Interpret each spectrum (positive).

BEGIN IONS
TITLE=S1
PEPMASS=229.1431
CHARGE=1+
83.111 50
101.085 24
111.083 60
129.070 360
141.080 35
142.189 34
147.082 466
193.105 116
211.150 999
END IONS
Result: Best ion formula, uncertain: C12H21O4+. A better scan would help confirm this. Some main peaks are unassigned, so the spectrum may be mixed. Retention 6.1 min.

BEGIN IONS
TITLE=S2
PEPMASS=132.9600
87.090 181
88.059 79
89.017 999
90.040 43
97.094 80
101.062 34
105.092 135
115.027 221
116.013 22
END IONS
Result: Likely inorganic or metal-containing ion. A better scan would help confirm this. Confidence 0.78. Retention 6.1 min.

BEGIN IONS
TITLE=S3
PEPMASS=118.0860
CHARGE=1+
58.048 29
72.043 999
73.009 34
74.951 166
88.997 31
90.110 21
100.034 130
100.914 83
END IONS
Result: Ion formula C5H12NO2+; adduct and structure open. A better scan would help confirm this. Some main peaks are unassigned, so the spectrum may be mixed. Retention 6.1 min.

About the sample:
Sample origin: Homo sapiens
MS platform: LTQ Orbitrap Velos (Thermo Scientific)
Preparation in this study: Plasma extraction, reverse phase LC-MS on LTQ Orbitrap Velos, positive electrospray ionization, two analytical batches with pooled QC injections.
Sample: material: maternal plasma
Project: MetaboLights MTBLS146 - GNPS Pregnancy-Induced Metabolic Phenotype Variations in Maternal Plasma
